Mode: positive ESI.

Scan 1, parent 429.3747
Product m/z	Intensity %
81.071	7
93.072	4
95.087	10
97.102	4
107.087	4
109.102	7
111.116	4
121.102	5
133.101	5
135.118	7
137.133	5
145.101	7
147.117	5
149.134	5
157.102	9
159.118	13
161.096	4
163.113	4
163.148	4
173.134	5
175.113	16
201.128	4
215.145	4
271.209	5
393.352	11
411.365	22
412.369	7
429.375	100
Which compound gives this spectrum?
Tentatively CCC(CCC(C)C1CCC2C3C(=O)C=C4CC(O)CCC4(C)C3CCC12C)C(C)C or a related isomer (C29H48O2, [M+H]+). Retention time: 568 s.
Chance of each structure for C29H48O2 [M+H]+: 35% CCC(CCC(C)C1CCC2C3C(=O)C=C4CC(O)CCC4(C)C3CCC12C)C(C)C | 7% CCC(CCC(C)C1CCC2C3C(C=O)=C4CC(O)CCC4(C)C3CCC12C)C(C)C | 5% Stigmastane-3,6-dione, CCC(CCC(C)C1CCC2C3CC(=O)C4CC(=O)CCC4(C)C3CCC12C)C(C)C | 53% something else
Fragment ions: 81.071: C6H9+ | 93.072: C7H9+ | 95.087: C7H11+ | 97.102: C7H13+ | 107.087: C8H11+ | 109.102: C8H13+ | 111.116: C8H15+ | 121.102: C9H13+ | 133.101: C10H13+ | 135.118: C10H15+ | 137.133: C10H17+ | 145.101: C11H13+ | 147.117: C11H15+ | 149.134: C11H17+ | 157.102: C12H13+ | 159.118: C12H15+ | 161.096: C11H13O+ | 163.113: C11H15O+ | 163.148: C12H19+ | 173.134: C13H17+ | 175.113: C12H15O+ | 201.128: C14H17O+ | 215.145: C15H19O+ | 271.209: C19H27O+ | 393.352: C29H45+ (loss of 2 H2O) | 411.365: C29H47O+ (loss of H2O) | 429.375: C29H49O2+ (precursor)

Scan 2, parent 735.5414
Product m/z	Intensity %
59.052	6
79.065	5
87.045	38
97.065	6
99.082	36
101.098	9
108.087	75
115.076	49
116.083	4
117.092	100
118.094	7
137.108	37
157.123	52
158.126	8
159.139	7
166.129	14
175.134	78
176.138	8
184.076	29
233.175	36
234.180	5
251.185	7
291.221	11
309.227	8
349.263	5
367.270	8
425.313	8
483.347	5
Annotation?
Best ion formula, uncertain: C42H76N2O6P+. This scan alone may not settle the call. Retention time: 568 s.
Fragment ions: 87.045: C4H7O2+ | 97.065: C6H9O+ | 99.082: C6H11O+ | 101.098: C6H13O+ | 115.076: C6H11O2+ | 117.092: C6H13O2+ | 157.123: C9H17O2+ | 159.139: C9H19O2+ | 175.134: C9H19O3+ | 367.270: C17H40N2O4P+

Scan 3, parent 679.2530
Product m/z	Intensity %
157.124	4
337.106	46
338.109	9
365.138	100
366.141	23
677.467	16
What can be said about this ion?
Formula candidates: C40H39O10+, score 0.18. Retention time: 570 s.

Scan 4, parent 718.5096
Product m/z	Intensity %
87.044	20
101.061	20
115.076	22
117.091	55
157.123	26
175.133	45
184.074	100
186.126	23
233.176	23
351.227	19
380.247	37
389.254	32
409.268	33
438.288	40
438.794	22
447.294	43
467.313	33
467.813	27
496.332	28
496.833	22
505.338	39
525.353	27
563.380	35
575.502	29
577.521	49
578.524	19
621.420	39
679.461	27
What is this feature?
Low-mass fragments fit 87.044 C4H7O2+. Formula candidates: C38H72NO11+, score 0.17. Retention time: 572 s.

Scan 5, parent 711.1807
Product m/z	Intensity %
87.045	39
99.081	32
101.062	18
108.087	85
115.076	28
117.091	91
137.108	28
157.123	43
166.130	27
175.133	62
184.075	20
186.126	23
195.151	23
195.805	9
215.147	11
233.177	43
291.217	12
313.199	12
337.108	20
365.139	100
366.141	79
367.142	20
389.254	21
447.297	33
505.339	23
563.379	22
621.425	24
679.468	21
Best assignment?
Low-mass fragments fit 137.108 C8H13N2+, 101.062 C5H9O2+, 87.045 C4H7O2+. Retention time: 574 s.

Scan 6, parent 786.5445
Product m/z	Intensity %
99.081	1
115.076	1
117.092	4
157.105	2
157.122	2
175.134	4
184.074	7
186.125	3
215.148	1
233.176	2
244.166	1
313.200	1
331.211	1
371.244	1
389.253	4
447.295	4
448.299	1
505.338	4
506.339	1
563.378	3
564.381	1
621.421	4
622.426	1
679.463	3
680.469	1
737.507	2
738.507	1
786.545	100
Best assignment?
Best ion formula, uncertain: C44H78NNaO7P+. Another ion of the same compound would help confirm this. Retention time: 578 s.
Fragment ions: 99.081: C6H11O+ | 115.076: C6H11O2+ | 117.092: C6H13O2+ | 157.122: C9H17O2+ | 175.134: C9H19O3+ | 186.125: C11H17NNa+ | 233.176: C12H25O4+ | 244.166: C14H23NNaO+ | 786.545: C44H78NNaO7P+ (precursor)

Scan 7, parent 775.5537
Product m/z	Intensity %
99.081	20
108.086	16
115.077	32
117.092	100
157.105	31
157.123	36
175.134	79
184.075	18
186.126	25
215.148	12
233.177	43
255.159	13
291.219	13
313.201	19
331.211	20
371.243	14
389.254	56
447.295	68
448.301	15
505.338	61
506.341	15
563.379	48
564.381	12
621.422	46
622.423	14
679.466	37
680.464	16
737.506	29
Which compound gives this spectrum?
Unassigned. Retention time: 578 s.

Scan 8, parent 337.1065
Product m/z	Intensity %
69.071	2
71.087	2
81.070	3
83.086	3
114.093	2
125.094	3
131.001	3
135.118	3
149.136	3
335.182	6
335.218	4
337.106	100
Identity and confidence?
Best ion formula, uncertain: C18H18NaO5+. This scan alone may not settle the call. Retention time: 579 s.

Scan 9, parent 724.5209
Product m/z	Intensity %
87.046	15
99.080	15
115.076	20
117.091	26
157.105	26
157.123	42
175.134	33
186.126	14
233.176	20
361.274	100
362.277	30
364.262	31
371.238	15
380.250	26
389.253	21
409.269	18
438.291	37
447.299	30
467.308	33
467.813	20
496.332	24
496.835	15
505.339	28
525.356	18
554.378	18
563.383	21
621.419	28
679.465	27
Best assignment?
Best ion formula, uncertain: C41H75NO7P+. Likely class: Glycerophospholipids. This scan alone may not settle the call. Retention time: 580 s.
Fragment ions: 99.080: C6H11O+ | 115.076: C6H11O2+ | 117.091: C6H13O2+ | 157.123: C9H17O2+ | 175.134: C9H19O3+ | 233.176: C12H25O4+ | 361.274: C23H37O3+ | 409.269: C20H42O6P+ | 679.465: C39H68O7P+ (loss of C2H7N)

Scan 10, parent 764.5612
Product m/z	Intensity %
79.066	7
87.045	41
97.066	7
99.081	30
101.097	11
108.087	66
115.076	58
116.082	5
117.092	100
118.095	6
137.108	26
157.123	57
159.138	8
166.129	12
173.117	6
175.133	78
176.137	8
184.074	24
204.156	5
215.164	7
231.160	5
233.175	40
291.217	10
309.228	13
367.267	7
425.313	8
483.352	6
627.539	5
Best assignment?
Probably PC O-36:6, C44H78NO7P, as [M+H]+. This scan alone may not settle the call. Retention time: 581 s.
Fragment ions: 87.045: C4H7O2+ | 97.066: C6H9O+ | 99.081: C6H11O+ | 101.097: C6H13O+ | 115.076: C6H11O2+ | 117.092: C6H13O2+ | 157.123: C9H17O2+ | 159.138: C9H19O2+ | 173.117: C9H17O3+ | 175.133: C9H19O3+ | 184.074: C5H15NO4P+ | 215.164: C12H23O3+ | 231.160: C12H23O4+ | 233.175: C12H25O4+ | 483.352: C31H47O4+ | 627.539: C41H71O4+

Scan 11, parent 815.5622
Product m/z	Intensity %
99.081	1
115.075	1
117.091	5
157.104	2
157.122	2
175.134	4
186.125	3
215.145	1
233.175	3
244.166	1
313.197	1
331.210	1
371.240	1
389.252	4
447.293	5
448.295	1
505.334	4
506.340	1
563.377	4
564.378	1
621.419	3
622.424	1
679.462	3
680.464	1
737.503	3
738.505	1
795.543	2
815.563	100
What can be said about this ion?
Best ion formula, uncertain: C46H81NaO8P+. Another ion of the same compound would help confirm this. Retention time: 589 s.
Fragment ions: 99.081: C6H11O+ | 115.075: C6H11O2+ | 117.091: C6H13O2+ | 157.122: C9H17O2+ | 175.134: C9H19O3+ | 215.145: C15H19O+ | 233.175: C12H25O4+ | 815.563: C46H81NaO8P+ (precursor)

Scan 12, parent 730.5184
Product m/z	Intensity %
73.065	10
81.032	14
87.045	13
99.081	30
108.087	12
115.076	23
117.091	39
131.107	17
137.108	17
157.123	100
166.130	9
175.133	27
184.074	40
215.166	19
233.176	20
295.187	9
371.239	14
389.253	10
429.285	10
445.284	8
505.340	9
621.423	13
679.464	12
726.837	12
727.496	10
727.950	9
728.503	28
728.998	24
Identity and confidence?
Low-mass fragments fit 137.108 C8H13N2+, 87.045 C4H7O2+. Retention time: 594 s.

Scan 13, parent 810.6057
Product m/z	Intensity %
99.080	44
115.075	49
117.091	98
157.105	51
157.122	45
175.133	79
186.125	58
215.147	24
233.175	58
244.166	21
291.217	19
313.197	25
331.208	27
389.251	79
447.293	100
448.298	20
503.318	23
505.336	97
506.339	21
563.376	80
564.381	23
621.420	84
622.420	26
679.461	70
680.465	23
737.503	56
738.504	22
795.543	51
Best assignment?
Composition C46H85NO8P+; not identified further. This scan alone may not settle the call. Retention time: 595 s.
Fragment ions: 99.080: C6H11O+ | 115.075: C6H11O2+ | 117.091: C6H13O2+ | 157.122: C9H17O2+ | 175.133: C9H19O3+ | 233.175: C12H25O4+ | 291.217: C15H31O5+ | 313.197: C24H25+ | 331.208: C24H27O+ | 503.318: C26H48O7P+ | 563.376: C29H56O8P+ | 622.420: C35H61NO6P+

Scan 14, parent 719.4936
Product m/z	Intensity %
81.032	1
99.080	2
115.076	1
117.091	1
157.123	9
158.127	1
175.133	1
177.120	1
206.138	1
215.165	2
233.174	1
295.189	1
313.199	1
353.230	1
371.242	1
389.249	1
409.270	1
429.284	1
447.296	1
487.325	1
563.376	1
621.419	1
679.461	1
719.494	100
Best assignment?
Best ion formula, uncertain: C36H72NaO12+. Retention time: 599 s.
Chance of each structure for C36H72O12 [M+Na]+: 11% C=CCOCC(C)OCC(C)OCC(C)OCC(C)OCC(C)OCC(C)OCC(C)OCC(C)OCC(C)OCC(C)OCC(C)O (in silico) | 89% something else
Fragment ions: 81.032: C3H6NaO+ | 99.080: C6H11O+ | 115.076: C6H11O2+ | 117.091: C6H13O2+ | 157.123: C9H17O2+ | 175.133: C9H19O3+ | 215.165: C12H23O3+ | 233.174: C12H25O4+ | 429.284: C21H42NaO7+ | 487.325: C24H48NaO8+ | 719.494: C36H72NaO12+ (precursor)

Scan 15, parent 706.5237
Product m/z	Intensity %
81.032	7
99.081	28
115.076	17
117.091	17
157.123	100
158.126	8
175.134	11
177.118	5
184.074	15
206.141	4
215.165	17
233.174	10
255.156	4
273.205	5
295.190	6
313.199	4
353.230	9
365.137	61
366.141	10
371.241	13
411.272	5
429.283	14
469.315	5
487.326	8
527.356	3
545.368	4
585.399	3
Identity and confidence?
Formula candidates: C39H73NNaO8+, score 0.08. Retention time: 600 s.

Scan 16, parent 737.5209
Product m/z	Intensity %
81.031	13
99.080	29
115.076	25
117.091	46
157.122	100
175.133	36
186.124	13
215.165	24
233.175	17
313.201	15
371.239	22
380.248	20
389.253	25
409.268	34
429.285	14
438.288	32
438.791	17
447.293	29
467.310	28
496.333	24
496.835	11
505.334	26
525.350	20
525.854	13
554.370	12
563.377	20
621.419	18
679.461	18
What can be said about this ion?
A weak lead: SM 36:6;O3, C41H73N2O7P, [M+H]+. This scan alone may not settle the call. Retention time: 608 s.
Fragment ions: 99.080: C6H11O+ | 115.076: C6H11O2+ | 117.091: C6H13O2+ | 157.122: C9H17O2+ | 175.133: C9H19O3+ | 215.165: C12H23O3+ | 233.175: C12H25O4+ | 505.334: C26H50O7P+ | 621.419: C38H58N2O3P+

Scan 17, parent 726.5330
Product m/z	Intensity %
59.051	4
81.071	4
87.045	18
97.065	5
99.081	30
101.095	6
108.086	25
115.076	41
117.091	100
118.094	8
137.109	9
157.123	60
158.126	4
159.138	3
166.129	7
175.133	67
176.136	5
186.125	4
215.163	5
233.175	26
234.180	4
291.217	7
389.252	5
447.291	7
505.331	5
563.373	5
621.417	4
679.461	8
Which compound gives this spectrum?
Low-mass fragments fit 137.109 C8H13N2+, 87.045 C4H7O2+. Retention time: 611 s.

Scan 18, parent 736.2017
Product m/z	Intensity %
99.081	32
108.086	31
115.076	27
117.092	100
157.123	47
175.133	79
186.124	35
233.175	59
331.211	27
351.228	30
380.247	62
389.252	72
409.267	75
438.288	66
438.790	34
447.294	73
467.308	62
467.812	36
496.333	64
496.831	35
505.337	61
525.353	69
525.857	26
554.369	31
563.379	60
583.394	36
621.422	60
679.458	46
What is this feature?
Unknown. Retention time: 623 s.

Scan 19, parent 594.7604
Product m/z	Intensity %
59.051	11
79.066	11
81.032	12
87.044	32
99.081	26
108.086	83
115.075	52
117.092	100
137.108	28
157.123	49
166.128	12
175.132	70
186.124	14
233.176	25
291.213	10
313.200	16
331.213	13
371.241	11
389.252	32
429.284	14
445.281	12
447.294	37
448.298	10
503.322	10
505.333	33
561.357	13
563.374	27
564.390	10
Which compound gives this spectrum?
Low-mass fragments fit 137.108 C8H13N2+, 87.044 C4H7O2+, 59.051 C3H7O+. Retention time: 628 s.

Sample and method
Organism or sample type: Homo sapiens
Acquired on: maXis
Preparation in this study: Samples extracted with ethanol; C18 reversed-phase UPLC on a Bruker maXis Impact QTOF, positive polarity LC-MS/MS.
Clinical group: healthy late preterm infant
Method: C18 RP-UPLC maXis Impact positive mode
Material: oral cavity swab
